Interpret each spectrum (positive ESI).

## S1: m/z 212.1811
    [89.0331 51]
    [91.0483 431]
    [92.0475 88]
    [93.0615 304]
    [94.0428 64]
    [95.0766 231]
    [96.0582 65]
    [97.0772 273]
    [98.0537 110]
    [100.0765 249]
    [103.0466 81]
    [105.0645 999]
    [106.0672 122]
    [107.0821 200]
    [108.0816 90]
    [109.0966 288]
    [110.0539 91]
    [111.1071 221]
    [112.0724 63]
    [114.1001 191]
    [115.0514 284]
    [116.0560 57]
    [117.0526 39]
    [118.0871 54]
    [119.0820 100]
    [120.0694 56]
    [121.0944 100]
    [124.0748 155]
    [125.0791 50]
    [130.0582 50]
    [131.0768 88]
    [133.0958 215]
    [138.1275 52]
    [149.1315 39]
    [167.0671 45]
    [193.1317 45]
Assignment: Unknown. It comes off at 813 s.

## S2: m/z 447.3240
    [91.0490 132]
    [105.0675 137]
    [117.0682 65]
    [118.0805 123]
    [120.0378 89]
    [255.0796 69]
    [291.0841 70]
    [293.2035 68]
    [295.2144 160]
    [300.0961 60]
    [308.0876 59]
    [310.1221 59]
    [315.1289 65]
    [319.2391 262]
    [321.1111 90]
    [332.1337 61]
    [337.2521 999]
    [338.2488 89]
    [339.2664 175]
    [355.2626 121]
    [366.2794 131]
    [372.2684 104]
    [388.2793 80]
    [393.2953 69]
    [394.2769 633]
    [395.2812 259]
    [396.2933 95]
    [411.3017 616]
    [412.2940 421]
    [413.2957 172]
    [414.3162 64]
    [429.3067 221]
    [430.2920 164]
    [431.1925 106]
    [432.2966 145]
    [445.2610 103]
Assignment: Ion formula probably C26H43N2O4+. It comes off at 814 s.
Assigned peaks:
- 91.0490 = C2H7N2O2+
- 105.0675 = C3H9N2O2+
- 117.0682 = C9H9+
- 338.2488 = C23H32NO+ (loss of C3H11NO3)
- 366.2794 = C25H36NO+ (loss of CH7NO3)
- 394.2769 = C26H36NO2+ (loss of 2 H2O + NH3)
- 411.3017 = C26H39N2O2+ (loss of 2 H2O)
- 429.3067 = C26H41N2O3+ (loss of H2O)
- 430.2920 = C26H40NO4+ (loss of NH3)

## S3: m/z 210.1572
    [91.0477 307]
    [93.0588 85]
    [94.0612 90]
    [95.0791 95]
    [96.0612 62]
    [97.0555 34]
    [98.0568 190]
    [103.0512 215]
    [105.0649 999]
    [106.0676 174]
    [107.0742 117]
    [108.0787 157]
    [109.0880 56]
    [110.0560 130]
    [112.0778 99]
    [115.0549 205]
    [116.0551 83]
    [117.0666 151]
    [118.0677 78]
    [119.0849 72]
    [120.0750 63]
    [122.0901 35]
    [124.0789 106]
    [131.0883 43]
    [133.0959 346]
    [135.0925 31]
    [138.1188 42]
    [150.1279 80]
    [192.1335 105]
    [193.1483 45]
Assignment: By mass alone: 133.0959 C5H13N2O2+. It comes off at 816 s.

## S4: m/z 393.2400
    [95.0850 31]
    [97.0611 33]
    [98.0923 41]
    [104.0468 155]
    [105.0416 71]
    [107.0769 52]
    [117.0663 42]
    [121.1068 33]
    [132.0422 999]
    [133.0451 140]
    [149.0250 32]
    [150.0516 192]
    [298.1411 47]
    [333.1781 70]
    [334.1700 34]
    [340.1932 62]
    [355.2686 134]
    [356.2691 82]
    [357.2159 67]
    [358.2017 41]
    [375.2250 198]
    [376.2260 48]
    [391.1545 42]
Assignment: Tentative formulas, best first: C21H33N2O5+, score 0.10. It comes off at 817 s.

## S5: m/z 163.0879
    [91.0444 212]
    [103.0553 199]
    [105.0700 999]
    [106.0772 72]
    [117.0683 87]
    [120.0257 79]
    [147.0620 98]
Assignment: Ion formula probably C9H11N2O+. It comes off at 817 s.
Assigned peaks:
- 103.0553 = C8H7+ (loss of CH4N2O)
- 105.0700 = C8H9+ (loss of CH2N2O)
Chance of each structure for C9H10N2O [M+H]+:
- 4,5-bis(prop-2-enyl)pyrazol-3-one, C=CCC1=C(CC=C)C(=O)N=N1 (11%)
- none of these (89%)

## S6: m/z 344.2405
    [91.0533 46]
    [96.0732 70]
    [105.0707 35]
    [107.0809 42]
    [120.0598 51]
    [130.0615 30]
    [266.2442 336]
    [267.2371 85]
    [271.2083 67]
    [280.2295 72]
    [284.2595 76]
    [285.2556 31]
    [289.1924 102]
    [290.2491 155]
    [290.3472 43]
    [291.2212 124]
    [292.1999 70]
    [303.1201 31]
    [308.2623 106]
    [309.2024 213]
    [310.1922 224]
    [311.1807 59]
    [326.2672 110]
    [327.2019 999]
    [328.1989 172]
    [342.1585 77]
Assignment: Precursor loses H2O + NH3 to 309.2024, HCl to 308.2623. It comes off at 822 s.

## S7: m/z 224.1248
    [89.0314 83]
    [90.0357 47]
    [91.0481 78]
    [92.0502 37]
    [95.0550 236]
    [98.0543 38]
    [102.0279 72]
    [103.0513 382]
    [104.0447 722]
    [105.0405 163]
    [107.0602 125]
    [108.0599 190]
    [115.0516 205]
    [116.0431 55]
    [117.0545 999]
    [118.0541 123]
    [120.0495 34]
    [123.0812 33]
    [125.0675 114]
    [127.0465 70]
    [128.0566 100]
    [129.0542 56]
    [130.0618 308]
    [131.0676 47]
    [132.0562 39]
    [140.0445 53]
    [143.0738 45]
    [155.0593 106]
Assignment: By mass alone: 117.0545 C5H9O3+. Tentative formulas, best first: C7H18N3O5+, score 0.14. It comes off at 827 s.

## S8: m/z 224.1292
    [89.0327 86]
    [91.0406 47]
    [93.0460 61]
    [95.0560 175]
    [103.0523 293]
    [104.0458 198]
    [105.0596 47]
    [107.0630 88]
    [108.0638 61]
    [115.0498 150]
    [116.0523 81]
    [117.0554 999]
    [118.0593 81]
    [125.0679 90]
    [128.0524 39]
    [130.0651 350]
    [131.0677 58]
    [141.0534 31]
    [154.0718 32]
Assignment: Ion formula probably C12H18NO3+. It comes off at 831 s.
Assigned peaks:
- 91.0406 = C3H7O3+ (loss of C9H11N)
- 108.0638 = C3H10NO3+ (loss of C9H8)
- 117.0554 = C5H9O3+ (loss of C7H9N)
- 130.0651 = C9H8N+ (loss of C3H10O3)

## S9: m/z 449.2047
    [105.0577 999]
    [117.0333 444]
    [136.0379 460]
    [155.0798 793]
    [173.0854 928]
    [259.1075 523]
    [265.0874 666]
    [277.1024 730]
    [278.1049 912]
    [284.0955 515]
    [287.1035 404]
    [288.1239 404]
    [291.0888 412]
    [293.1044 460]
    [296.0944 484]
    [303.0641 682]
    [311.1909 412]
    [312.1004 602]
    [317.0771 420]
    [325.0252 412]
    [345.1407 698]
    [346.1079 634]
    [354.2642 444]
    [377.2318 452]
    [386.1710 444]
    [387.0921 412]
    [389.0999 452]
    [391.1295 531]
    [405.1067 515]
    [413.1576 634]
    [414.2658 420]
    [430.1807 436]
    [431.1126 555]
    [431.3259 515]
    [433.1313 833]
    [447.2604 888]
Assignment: The ion is C20H33O11+. Another ion of the same compound would help confirm this. Some main peaks are unassigned, so the spectrum may be mixed. It comes off at 833 s.

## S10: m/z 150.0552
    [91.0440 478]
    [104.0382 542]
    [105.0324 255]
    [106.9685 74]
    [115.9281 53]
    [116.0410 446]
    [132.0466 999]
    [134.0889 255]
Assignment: The ion is C8H8NO2+. This scan alone may not settle the call. Some main peaks are unassigned, so the spectrum may be mixed. It comes off at 833 s.

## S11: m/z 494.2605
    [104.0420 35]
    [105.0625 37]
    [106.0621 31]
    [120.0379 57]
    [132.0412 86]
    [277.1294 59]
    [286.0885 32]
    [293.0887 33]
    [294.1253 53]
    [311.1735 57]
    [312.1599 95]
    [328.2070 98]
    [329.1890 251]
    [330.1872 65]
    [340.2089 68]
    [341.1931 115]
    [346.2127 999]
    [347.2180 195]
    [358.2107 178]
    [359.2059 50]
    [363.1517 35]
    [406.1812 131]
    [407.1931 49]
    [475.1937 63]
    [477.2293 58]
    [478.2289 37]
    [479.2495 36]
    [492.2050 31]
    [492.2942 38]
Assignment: Tentative formulas, best first: C26H40NO6S+, score 0.45. It comes off at 836 s.

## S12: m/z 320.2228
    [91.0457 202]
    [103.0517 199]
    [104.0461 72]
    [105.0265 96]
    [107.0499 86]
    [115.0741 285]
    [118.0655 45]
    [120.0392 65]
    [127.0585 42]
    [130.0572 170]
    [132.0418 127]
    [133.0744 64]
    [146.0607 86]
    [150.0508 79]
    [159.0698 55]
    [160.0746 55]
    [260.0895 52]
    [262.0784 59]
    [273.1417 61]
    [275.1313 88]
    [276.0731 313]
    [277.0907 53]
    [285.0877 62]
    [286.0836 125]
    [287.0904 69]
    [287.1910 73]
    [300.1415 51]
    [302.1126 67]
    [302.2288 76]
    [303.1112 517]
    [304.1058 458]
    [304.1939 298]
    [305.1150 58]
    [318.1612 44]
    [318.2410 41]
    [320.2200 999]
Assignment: Ion formula probably C17H31NNaO3+. Another ion of the same compound would help confirm this. Some main peaks are unassigned, so the spectrum may be mixed. It comes off at 842 s.

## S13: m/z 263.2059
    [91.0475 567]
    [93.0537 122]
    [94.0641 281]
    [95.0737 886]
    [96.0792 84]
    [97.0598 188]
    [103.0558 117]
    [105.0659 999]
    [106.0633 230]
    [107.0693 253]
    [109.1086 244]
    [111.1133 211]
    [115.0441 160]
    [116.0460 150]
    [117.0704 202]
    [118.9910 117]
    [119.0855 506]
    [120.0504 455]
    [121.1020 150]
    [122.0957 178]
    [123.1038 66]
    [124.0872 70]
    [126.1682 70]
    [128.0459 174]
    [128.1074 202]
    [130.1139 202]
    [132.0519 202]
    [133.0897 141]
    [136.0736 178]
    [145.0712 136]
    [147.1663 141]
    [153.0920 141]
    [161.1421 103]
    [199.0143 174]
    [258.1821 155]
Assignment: Unassigned. It comes off at 847 s.

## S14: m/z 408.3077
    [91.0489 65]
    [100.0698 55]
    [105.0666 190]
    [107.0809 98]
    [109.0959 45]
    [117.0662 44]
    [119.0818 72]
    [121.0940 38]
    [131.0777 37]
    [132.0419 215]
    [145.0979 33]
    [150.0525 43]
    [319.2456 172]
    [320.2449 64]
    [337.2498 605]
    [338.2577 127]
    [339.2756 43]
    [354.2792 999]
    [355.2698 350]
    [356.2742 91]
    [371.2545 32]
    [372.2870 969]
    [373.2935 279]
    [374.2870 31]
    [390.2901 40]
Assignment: Ion C24H42NO4+, likely [M+H]+ of C24H41NO4; structure open. Class: Steroids and steroid derivatives. This scan alone may not settle the call. It comes off at 858 s.
Assigned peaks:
- 319.2456 = C24H31+ (loss of H11NO4)
- 337.2498 = C24H33O+ (loss of H9NO3)
- 354.2792 = C24H36NO+ (loss of 3 H2O)
- 372.2870 = C24H38NO2+ (loss of 2 H2O)
Chance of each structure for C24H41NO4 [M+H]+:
- CC(CCC(N)=O)C1CCC2C3C(O)CC4CC(O)CCC4(C)C3CC(O)C12C (16%)
- CC(CCC(N)=O)C1CCC2C3C(O)C(O)C4CC(O)CCC4(C)C3CCC12C (in silico) (3%)
- none of these (81%)

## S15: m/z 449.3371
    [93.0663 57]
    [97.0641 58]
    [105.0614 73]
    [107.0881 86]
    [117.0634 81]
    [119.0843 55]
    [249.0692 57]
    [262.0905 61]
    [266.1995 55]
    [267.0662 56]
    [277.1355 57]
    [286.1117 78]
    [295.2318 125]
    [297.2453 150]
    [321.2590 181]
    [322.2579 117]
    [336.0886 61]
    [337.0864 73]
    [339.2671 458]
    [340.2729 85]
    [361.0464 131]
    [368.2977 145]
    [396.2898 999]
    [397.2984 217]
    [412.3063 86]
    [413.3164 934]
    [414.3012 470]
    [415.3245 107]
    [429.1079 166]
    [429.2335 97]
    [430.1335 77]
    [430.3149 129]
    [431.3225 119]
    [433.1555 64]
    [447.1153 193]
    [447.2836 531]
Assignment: Ion C26H45N2O4+, likely [M+H]+ of C26H44N2O4; structure open. It comes off at 861 s.
Assigned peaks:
- 93.0663 = C2H9N2O2+
- 97.0641 = C6H9O+
- 119.0843 = C9H11+
- 321.2590 = C24H33+ (loss of C2H12N2O4)
- 368.2977 = C25H38NO+ (loss of CH7NO3)
- 396.2898 = C26H38NO2+ (loss of 2 H2O + NH3)
- 413.3164 = C26H41N2O2+ (loss of 2 H2O)
- 414.3012 = C26H40NO3+ (loss of H2O + NH3)
- 431.3225 = C26H43N2O3+ (loss of H2O)

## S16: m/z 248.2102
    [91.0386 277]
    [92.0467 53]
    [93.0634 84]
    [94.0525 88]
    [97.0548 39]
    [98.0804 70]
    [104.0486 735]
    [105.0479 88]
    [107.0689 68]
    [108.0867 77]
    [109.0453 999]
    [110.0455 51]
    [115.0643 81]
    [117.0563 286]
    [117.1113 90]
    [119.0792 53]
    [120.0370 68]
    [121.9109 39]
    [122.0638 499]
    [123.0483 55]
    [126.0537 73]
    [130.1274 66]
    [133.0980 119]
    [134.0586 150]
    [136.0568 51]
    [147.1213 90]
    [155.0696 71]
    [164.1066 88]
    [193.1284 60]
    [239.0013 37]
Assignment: No confident match or formula. It comes off at 869 s.

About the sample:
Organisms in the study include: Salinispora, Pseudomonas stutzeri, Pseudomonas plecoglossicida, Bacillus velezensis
Instrument: micrOTOF-Q II
Preparation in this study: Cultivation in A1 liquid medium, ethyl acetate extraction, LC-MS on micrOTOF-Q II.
Sample metadata: extract: ethyl acetate; medium: A1 liquid medium; material: culture extract
Dataset: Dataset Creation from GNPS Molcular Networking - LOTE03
